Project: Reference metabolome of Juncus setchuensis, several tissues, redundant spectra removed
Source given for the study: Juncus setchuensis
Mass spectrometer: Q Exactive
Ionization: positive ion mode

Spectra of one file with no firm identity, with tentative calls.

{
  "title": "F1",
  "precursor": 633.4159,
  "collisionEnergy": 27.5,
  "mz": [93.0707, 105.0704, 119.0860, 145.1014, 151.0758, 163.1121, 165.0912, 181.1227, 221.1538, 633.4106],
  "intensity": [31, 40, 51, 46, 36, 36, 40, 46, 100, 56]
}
Formula candidates: C40H57O6+ (score 0.74, explains 91%). If right, neutral C40H56O6, [M+H]+. Assuming C40H57O6+: peaks explained: 221.1538 C14H21O2+, 181.1227 C11H17O2+, 165.0912 C10H13O2+, 163.1121 C11H15O+, 151.0758 C9H11O2+, 145.1014 C11H13+, 119.0860 C9H11+, 105.0704 C8H9+, 93.0707 C7H9+.

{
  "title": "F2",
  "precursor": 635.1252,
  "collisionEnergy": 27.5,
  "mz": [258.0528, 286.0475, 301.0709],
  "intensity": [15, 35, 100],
  "ann": ["C14H10O5+•", "C15H10O6+•", "C16H13O6+"]
}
Best ion formula, uncertain: C28H27O17+. Estimated probability 0.66.

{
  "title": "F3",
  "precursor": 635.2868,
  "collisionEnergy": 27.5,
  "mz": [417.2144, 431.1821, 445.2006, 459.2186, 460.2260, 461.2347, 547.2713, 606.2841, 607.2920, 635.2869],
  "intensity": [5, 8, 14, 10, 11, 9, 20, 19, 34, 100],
  "ann": ["C21H29N4O5+", "", "", "", "", "", "C34H35N4O3+ (loss of C3H4O3)", "C36H38N4O5+•", "C36H39N4O5+ (loss of CO)", "C37H39N4O6+ (precursor)"]
}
C37H39N4O6+; most likely C37H38N4O6 as [M+H]+. No structure assigned. Estimated probability 0.76.

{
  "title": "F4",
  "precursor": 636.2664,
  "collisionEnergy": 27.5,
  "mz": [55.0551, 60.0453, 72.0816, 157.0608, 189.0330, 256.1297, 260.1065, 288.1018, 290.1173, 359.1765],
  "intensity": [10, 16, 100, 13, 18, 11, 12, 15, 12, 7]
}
Low-mass fragments fit 157.0608 C6H9N2O3+.

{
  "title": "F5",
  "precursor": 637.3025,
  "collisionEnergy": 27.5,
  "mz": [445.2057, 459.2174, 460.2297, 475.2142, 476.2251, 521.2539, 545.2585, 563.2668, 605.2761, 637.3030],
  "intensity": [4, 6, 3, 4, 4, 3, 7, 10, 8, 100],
  "ann": ["C31H27NO2+•", "C29H31O5+ (loss of C8H10N4O)", "", "C30H27N4O2+ (loss of C7H14O4)", "C35H28N2+•", "C29H35N3O6+•", "C36H35NO4+•", "C34H35N4O4+ (loss of C3H6O2)", "C36H37N4O5+ (loss of CH4O)", "C37H41N4O6+ (precursor)"]
}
C37H41N4O6+; most likely C37H40N4O6 as [M+H]+. No structure assigned. Class: Tetrapyrroles and derivatives. Estimated probability 0.82.
Chance of each structure for C37H40N4O6 [M+H]+: C=Cc1c2[nH]c(c1C)C=C1NC(=C3c4[nH]c(c(C)c4C(=O)C3C(=O)OC)C=c3[nH]c(c(C=O)c3CC)=C2)C(CCC(=O)OCC)C1C: 30%; C=Cc1c(C)c2cc3[nH]c(cc4nc(c(CC(=O)OC)c5nc(cc1[nH]2)C(C)=C5C(=O)OC)C(CCC(=O)OC)C4C)c(C)c3C=C: 9%; C=Cc1c(C)c2cc3nc(c(CC(=O)OC)c4nc(cc5[nH]c(cc1[nH]2)c(C)c5CC)C(C)=C4C(=O)OC)C(=CCC(=O)OC)C3C: 8%; C=Cc1c(C)c2cc3nc(c(CCC(=O)OC)c4nc(cc5[nH]c(cc1[nH]2)c(C)c5CC)C(C)=C4C(=O)OC)C(CCC(=O)O)=C3C: 4%; not listed: 49%

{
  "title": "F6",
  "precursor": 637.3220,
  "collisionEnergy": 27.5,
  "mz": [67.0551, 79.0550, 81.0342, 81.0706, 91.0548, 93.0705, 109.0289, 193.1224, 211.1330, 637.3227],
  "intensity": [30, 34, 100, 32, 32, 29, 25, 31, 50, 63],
  "ann": ["C5H7+", "C6H7+", "C5H5O+", "C6H9+", "C7H7+", "C7H9+", "C6H5O2+", "C12H17O2+", "C12H19O3+", "C33H49O12+ (precursor)"]
}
Best ion formula, uncertain: C33H49O12+. Estimated probability 0.56.

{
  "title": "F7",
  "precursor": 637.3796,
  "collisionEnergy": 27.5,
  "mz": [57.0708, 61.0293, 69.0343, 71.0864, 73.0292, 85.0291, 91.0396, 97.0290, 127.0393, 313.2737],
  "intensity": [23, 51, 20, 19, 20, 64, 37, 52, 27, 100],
  "ann": ["C4H9+", "C2H5O2+", "C4H5O+", "C5H11+", "C3H5O2+", "C4H5O2+", "C3H7O3+", "C5H5O2+", "C6H7O3+", "C19H37O3+"]
}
Best ion formula, uncertain: C31H57O13+.

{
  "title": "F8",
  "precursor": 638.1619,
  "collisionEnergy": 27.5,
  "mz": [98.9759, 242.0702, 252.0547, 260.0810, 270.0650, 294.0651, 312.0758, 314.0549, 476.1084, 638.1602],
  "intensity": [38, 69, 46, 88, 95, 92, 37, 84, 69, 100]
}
Mass differences fit C6H10O5 to 476.1084.

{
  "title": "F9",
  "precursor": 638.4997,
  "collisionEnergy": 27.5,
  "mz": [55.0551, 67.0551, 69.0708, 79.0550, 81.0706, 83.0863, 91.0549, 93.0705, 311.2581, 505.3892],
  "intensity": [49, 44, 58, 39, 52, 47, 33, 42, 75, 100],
  "ann": ["C4H7+", "C5H7+", "C5H9+", "C6H7+", "C6H9+", "C6H11+", "C7H7+", "C7H9+", "C19H35O3+", "C31H53O5+ (loss of C6H15NO2)"]
}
Best ion formula, uncertain: C37H68NO7+.

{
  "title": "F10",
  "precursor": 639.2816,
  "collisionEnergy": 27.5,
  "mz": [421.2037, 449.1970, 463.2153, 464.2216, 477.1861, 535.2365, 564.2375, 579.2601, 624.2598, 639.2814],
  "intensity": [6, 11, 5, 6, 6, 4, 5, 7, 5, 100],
  "ann": ["C27H25N4O+", "", "", "", "", "", "C33H32N4O5+•", "C34H35N4O5+ (loss of C2H4O2)", "C35H36N4O7+•", "C36H39N4O7+ (precursor)"]
}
C36H39N4O7+; most likely C36H38N4O7 as [M+H]+. No structure assigned. Class: Tetrapyrroles and derivatives. Estimated probability 0.81.

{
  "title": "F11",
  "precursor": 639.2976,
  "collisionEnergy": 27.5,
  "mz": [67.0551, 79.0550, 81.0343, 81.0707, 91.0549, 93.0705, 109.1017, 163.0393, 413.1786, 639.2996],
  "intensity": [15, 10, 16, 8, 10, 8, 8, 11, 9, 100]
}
Low-mass fragments fit 109.1017 C8H13+, 93.0705 C7H9+, 91.0549 C7H7+. Possible markers: 91.0549 (benzyl or tropylium).

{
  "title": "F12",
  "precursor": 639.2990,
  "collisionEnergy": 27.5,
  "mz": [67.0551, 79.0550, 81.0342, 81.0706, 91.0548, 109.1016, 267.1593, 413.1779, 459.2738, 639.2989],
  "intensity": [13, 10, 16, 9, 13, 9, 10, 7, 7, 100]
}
Low-mass fragments fit 109.1016 C8H13+, 91.0548 C7H7+. Possible markers: 91.0548 (benzyl or tropylium).

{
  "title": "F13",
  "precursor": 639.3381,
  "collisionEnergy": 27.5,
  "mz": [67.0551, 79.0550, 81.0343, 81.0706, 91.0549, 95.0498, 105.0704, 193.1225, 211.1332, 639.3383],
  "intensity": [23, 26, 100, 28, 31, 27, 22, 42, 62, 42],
  "ann": ["C5H7+", "C6H7+", "C5H5O+", "C6H9+", "C7H7+", "C6H7O+", "C8H9+", "C12H17O2+", "C12H19O3+", "C33H51O12+ (precursor)"]
}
Best ion formula, uncertain: C33H51O12+. Estimated probability 0.81.

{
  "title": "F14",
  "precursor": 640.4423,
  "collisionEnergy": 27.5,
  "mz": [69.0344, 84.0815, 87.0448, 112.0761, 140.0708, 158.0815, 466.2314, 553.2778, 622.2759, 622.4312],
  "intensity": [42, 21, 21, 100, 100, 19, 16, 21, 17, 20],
  "ann": ["C4H5O+", "C5H10N+", "C4H7O2+", "C6H10NO+", "C7H10NO2+", "C7H12NO3+", "", "", "", "C35H60NO8+ (loss of H2O)"]
}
Best ion formula, uncertain: C35H62NO9+. Estimated probability 0.74.

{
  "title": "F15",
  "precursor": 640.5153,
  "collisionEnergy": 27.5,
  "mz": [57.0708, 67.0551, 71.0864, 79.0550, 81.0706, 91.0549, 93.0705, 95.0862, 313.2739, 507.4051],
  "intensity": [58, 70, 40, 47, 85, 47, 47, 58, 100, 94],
  "ann": ["C4H9+", "C5H7+", "C5H11+", "C6H7+", "C6H9+", "C7H7+", "C7H9+", "C7H11+", "C19H37O3+", "C31H55O5+ (loss of C6H15NO2)"]
}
C37H70NO7+; most likely C37H66O7 as [M+NH4]+. No structure assigned. Estimated probability 0.74.

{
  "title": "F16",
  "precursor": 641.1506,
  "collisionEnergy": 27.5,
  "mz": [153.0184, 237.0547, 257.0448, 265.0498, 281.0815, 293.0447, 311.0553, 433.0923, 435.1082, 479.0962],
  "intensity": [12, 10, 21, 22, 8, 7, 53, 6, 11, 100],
  "ann": ["C7H5O4+", "C15H9O3+", "C14H9O5+", "C16H9O4+", "C17H13O4+", "C17H9O5+", "C17H11O6+", "C24H17O8+", "C24H19O8+", ""]
}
Ion formula C31H29O15+; adduct and structure open. Estimated probability 0.98.

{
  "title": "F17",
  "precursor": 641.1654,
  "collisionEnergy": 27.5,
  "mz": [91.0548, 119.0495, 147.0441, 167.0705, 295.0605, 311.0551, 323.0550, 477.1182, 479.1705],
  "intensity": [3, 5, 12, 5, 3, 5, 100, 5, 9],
  "ann": ["", "C8H7O+", "C9H7O2+", "C9H11O3+", "", "C17H11O6+", "C18H11O6+", "C26H21O9+ (loss of C9H8O3)", ""]
}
C35H29O12+; most likely C35H28O12 as [M+H]+. No structure assigned. Class: Flavonoids. Estimated probability 0.89.

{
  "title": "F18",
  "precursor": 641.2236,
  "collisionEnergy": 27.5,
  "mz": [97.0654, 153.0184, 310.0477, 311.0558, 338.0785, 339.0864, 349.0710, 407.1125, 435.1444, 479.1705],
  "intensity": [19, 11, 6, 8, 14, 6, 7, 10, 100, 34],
  "ann": ["C6H9O+", "C7H5O4+", "", "C17H11O6+", "C19H14O6+•", "C19H15O6+", "C20H13O6+", "C23H19O7+", "C25H23O7+", "C27H27O8+ (loss of C6H10O5)"]
}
Best ion formula, uncertain: C33H37O13+. Estimated probability 0.59.

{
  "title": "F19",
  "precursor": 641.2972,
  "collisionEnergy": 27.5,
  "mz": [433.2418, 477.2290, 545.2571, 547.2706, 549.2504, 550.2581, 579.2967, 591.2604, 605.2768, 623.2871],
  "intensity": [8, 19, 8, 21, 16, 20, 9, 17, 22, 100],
  "ann": ["", "", "C34H33N4O3+ (loss of C2H8O4)", "", "C33H33N4O4+ (loss of C3H8O3)", "C33H34N4O4+•", "C35H39N4O4+ (loss of CH2O3)", "C35H35N4O5+ (loss of CH6O2)", "C36H37N4O5+ (loss of 2 H2O)", "C36H39N4O6+ (loss of H2O)"]
}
C36H41N4O7+; most likely C36H40N4O7 as [M+H]+. No structure assigned. Class: Tetrapyrroles and derivatives. Estimated probability 0.87.

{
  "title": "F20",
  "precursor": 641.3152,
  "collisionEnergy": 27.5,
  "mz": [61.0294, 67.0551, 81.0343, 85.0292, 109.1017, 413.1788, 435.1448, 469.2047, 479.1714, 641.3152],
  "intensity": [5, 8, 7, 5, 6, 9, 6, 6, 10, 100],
  "ann": ["C2H5O2+", "C5H7+", "C5H5O+", "C4H5O2+", "C8H13+", "C18H30NaO9+", "", "C21H34NaO10+ (loss of C9H16O3)", "", "C30H50NaO13+ (precursor)"]
}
Best ion formula, uncertain: C30H50NaO13+. Estimated probability 0.59.

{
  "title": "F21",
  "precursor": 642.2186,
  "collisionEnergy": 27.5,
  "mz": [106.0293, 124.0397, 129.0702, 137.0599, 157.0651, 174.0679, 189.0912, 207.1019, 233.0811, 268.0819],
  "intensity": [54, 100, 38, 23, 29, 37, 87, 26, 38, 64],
  "ann": ["C6H4NO+", "C6H6NO2+", "C10H9+", "C8H9O2+", "C11H9O+", "C11H10O2+•", "C12H13O2+", "C12H15O3+", "C13H13O4+", "C12H14NO6+"]
}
Best ion formula, uncertain: C32H36NO13+. Estimated probability 0.59.

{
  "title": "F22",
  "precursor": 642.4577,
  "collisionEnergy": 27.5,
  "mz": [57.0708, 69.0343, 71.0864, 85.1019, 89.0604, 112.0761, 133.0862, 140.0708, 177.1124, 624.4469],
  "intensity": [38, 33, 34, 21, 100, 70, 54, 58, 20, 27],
  "ann": ["C4H9+", "C4H5O+", "C5H11+", "C6H13+", "", "C6H10NO+", "", "C7H10NO2+", "", "C35H62NO8+ (loss of H2O)"]
}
Best ion formula, uncertain: C35H64NO9+. Estimated probability 0.78.

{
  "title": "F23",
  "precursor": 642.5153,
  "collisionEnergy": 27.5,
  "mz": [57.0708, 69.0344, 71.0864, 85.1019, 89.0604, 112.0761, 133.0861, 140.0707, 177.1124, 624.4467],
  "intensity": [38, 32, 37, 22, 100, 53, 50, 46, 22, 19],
  "ann": ["C4H9+", "C4H5O+", "C5H11+", "C6H13+", "C4H9O2+", "", "C6H13O3+", "", "C8H17O4+", ""]
}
Best ion formula, uncertain: C33H72NO10+. Estimated probability 0.87.

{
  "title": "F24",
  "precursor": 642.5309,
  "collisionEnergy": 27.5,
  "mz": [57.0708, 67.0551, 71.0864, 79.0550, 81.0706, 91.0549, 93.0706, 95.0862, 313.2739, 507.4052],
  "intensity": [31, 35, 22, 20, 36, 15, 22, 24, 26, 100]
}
Low-mass fragments fit 95.0862 C7H11+, 93.0706 C7H9+, 91.0549 C7H7+. Possible markers: 91.0549 (benzyl or tropylium).

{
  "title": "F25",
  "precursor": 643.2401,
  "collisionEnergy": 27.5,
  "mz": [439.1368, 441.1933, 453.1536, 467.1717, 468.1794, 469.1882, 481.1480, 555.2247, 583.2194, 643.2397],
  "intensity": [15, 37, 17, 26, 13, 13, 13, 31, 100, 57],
  "ann": ["", "C26H25N4O3+", "C23H23N3O7+•", "", "", "", "C24H23N3O8+•", "C31H31N4O6+ (loss of C3H4O3)", "C32H31N4O7+ (loss of C2H4O2)", "C34H35N4O9+ (precursor)"]
}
C34H35N4O9+; most likely C34H34N4O9 as [M+H]+. No structure assigned. Estimated probability 0.80.

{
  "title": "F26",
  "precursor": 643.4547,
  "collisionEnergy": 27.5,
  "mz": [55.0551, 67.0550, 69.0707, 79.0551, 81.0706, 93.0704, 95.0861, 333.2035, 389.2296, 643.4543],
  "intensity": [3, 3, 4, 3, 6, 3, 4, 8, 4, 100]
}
Low-mass fragments fit 95.0861 C7H11+, 93.0704 C7H9+.

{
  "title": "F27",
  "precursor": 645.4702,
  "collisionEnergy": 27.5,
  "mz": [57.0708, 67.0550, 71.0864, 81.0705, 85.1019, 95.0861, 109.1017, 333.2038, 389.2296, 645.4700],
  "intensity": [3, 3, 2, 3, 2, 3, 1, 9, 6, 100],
  "ann": ["C4H9+", "C5H7+", "C5H11+", "C6H9+", "C6H13+", "C7H11+", "C8H13+", "C18H30NaO4+", "C21H34NaO5+", "C37H66NaO7+ (precursor)"]
}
C37H66NaO7+; most likely C37H66O7 as [M+Na]+. No structure assigned. Estimated probability 0.71.

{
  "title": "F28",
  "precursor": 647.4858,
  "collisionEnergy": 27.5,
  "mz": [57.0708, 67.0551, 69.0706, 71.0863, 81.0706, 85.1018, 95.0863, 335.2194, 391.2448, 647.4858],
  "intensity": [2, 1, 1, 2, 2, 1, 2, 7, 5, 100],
  "ann": ["C4H9+", "C5H7+", "C5H9+", "C5H11+", "C6H9+", "C6H13+", "C7H11+", "C18H32NaO4+", "", "C37H68NaO7+ (precursor)"]
}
Best ion formula, uncertain: C37H68NaO7+.

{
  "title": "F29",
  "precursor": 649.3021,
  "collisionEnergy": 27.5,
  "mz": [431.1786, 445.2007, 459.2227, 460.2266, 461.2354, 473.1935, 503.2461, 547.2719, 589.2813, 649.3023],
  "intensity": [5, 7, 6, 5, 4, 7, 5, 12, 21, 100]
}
Mass differences fit C2H4O2 to 589.2813, C6H10O4 to 503.2461.

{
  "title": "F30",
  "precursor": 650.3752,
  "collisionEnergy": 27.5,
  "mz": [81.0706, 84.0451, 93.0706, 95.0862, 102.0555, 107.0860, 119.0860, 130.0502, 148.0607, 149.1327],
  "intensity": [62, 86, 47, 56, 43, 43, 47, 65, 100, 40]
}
Low-mass fragments fit 149.1327 C11H17+, 148.0607 C5H10NO4+, 130.0502 C5H8NO3+, 119.0860 C9H11+, 107.0860 C8H11+, 102.0555 C4H8NO2+, 95.0862 C7H11+, 93.0706 C7H9+.

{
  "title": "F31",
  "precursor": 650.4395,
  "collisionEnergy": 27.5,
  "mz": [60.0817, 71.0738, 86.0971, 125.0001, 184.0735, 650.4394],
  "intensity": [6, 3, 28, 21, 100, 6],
  "ann": ["C3H10N+", "", "C5H12N+", "C2H6O4P+", "C5H15NO4P+", "C33H65NO9P+ (precursor)"]
}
Probably PC 25:1;O, C33H65NO9P, as [M]+. Estimated probability 0.70.

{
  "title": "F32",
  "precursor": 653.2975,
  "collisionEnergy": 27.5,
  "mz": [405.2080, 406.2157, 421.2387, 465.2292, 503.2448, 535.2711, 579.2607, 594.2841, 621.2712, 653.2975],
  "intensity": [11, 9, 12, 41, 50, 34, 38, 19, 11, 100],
  "ann": ["", "", "", "", "", "", "C34H35N4O5+ (loss of C3H6O2)", "C35H38N4O5+•", "C36H37N4O6+ (loss of CH4O)", "C37H41N4O7+ (precursor)"]
}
C37H41N4O7+; most likely C37H40N4O7 as [M+H]+. No structure assigned. Estimated probability 0.74.
Chance of each structure for C37H40N4O7 [M+H]+: C=Cc1c2[nH]c(c1C)C=C1N=C(C(=C(O)C(=O)OC)C3=NC(=CC4=NC(=C2)C(C)=C4CC)C(C)=C3C(=O)OC)C(CCC(=O)OC)C1C: 7%; C=Cc1c(C)c2cc3nc(c4c5nc(cc6[nH]c(cc1[nH]2)c(C)c6CC)C(C)=C5C(=O)OC4(OC)C(=O)OC)C(CCC(=O)OC)C3C: 4%; not listed: 89%

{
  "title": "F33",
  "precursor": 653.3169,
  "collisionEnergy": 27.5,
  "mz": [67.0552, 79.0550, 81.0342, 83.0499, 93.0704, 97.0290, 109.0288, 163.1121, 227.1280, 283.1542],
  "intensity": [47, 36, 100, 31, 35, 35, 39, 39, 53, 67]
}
Low-mass fragments fit 163.1121 C11H15O+, 109.0288 C6H5O2+, 97.0290 C5H5O2+, 93.0704 C7H9+.

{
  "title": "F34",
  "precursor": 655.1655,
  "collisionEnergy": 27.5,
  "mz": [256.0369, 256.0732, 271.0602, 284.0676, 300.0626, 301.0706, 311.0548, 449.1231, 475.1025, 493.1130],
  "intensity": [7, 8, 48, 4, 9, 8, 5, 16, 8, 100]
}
Mass differences fit C6H10O5 to 493.1130. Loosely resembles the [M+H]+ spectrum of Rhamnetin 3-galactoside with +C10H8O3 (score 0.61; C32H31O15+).
